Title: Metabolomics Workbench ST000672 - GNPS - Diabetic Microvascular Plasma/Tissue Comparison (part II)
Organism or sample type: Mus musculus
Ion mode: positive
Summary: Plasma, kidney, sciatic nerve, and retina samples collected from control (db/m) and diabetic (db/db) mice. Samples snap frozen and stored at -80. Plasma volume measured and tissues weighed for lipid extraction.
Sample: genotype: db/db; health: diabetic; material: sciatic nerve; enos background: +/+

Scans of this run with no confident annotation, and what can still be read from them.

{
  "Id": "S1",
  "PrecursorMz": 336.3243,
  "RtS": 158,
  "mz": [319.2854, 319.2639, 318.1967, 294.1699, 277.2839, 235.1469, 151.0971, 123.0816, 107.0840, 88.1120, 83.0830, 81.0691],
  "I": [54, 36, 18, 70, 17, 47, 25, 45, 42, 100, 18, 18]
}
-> Small ions: 88.1120 C5H14N+, 81.0691 C6H9+. No formula scored well. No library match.

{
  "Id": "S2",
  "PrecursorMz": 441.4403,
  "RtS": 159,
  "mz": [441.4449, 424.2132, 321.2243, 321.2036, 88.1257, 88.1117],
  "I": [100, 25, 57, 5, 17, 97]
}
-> Best ion formula, uncertain: C27H57N2O2+.

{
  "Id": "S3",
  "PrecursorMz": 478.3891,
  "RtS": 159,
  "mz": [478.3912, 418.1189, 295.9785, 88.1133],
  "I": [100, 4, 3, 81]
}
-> The ion is C29H52NO4+. This scan alone may not settle the call.

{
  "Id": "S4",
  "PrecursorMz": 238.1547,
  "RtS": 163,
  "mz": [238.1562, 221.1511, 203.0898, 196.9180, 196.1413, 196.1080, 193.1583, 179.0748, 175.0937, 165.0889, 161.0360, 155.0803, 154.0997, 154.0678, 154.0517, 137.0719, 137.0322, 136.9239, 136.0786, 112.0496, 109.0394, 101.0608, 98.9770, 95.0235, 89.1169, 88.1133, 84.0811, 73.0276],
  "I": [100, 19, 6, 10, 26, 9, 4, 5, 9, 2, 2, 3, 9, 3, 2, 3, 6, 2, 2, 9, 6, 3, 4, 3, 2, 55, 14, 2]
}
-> Best ion formula, uncertain: C12H20N3O2+. Another ion of the same compound would help confirm this.

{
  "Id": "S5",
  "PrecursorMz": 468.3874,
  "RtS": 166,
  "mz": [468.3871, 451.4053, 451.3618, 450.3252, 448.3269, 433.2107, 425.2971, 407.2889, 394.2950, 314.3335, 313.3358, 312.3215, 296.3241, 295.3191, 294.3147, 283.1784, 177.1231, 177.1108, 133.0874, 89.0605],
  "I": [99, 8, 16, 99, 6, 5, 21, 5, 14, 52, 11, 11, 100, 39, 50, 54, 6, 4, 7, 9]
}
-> The ion is C24H54NO7+. This scan alone may not settle the call.

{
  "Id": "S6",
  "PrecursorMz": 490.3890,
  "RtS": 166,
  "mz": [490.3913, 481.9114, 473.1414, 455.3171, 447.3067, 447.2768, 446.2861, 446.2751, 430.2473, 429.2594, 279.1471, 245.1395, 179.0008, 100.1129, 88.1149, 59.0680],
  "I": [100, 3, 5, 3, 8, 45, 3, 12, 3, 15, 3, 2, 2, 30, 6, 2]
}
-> Best ion formula, uncertain: C30H52NO4+. This scan alone may not settle the call.

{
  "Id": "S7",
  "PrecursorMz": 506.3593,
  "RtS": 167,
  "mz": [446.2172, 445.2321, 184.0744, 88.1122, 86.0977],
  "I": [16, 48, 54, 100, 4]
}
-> Best ion formula, uncertain: C26H53NO6P+. This scan alone may not settle the call.
Peaks:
- 184.0744 C5H15NO4P+
- 88.1122 C5H14N+

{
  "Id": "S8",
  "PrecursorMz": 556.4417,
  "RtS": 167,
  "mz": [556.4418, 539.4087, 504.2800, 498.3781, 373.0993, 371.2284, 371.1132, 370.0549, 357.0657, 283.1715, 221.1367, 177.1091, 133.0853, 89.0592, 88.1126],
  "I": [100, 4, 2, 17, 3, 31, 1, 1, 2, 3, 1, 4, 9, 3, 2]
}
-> Ion C28H62NO9+, likely [M+NH4]+ of C28H58O9; structure open. This scan alone may not settle the call.
Peaks:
- 556.4418 C28H62NO9+ (precursor)
- 371.2284 C16H35O9+
- 133.0853 C6H13O3+
- 89.0592 C4H9O2+
Chance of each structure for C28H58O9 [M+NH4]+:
- Octaethylene glycol monododecyl ether, CCCCCCCCCCCCOCCOCCOCCOCCOCCOCCOCCOCCO, p=0.41
- CCCCCCOCCOCCOCCOCCOCCOCCOCCOCCOCCCCCC, p=0.03
- other, p=0.56

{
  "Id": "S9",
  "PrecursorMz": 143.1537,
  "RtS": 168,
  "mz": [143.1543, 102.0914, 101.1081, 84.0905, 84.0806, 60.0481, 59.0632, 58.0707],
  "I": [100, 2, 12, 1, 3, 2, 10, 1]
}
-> Ion C8H19N2+, likely [M+H]+ of C8H18N2; structure open. Likely class: Organonitrogen compounds.
Peaks:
- 143.1543 C8H19N2+ (precursor)
- 101.1081 C5H13N2+ loss of C3H6
- 84.0806 C5H10N+ loss of C3H9N
Chance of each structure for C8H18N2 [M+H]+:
- N,N'-di(propan-2-yl)ethene-1,2-diamine, CC(C)NC=CNC(C)C, p=0.06
- N,N'-di(propan-2-yl)ethanimidamide, CC(=NC(C)C)NC(C)C, p=0.06
- other, p=0.88

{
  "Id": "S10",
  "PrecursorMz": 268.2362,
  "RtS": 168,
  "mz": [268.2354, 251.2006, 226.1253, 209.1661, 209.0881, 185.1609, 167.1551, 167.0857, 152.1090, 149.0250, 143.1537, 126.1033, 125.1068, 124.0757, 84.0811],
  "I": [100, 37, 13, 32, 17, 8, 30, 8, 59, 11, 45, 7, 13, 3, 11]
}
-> Small ions: 143.1537 C8H19N2+, 125.1068 C7H13N2+. No formula scored well. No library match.

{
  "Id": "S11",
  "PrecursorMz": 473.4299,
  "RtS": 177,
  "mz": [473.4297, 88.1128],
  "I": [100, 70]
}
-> Small ions: 88.1128 C5H14N+. Tentative formulas, best first: C27H57N2O4+, score 0.71. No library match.

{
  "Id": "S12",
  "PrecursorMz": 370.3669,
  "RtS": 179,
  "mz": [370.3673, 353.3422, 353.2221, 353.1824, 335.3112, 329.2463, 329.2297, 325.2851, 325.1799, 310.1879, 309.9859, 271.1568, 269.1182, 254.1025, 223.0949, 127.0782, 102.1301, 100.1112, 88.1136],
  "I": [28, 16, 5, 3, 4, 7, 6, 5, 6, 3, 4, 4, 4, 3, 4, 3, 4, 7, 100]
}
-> The ion is C23H48NO2+. This scan alone may not settle the call.

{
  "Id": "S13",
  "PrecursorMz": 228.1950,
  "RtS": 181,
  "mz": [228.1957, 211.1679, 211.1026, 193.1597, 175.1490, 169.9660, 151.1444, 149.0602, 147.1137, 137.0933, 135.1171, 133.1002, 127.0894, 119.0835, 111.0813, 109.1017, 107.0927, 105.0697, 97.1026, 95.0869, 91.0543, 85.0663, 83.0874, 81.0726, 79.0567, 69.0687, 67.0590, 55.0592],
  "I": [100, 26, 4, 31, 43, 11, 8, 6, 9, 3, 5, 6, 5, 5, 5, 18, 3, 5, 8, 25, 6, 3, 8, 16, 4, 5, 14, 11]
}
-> The ion is C13H26NO2+.

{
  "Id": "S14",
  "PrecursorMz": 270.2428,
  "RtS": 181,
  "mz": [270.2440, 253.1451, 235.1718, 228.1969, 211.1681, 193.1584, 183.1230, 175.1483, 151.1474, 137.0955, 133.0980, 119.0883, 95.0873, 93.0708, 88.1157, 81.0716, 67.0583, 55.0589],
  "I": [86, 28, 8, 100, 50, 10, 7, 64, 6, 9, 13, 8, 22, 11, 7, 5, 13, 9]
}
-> The ion is C16H32NO2+. This scan alone may not settle the call.
Peaks:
- 270.2440 C16H32NO2+ (precursor)
- 228.1969 C13H26NO2+ loss of C3H6
- 193.1584 C13H21O+ loss of C3H11NO
- 175.1483 C13H19+ loss of C3H13NO2
- 151.1474 C11H19+
- 137.0955 C9H13O+
- 93.0708 C7H9+

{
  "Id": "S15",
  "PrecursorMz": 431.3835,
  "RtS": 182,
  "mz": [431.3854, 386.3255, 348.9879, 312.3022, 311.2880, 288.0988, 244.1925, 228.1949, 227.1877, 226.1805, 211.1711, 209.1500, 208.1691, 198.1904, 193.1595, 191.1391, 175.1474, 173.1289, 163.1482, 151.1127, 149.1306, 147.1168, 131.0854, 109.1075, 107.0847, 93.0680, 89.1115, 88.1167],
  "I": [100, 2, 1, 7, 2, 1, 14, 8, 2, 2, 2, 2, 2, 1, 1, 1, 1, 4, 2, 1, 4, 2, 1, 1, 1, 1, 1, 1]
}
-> Neutral losses: C2H7N to 386.3255. Small ions: 163.1482 C12H19+, 151.1127 C10H15O+, 147.1168 C11H15+, 131.0854 C10H11+. Tentative formulas, best first: C24H51N2O4+, score 0.19. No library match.
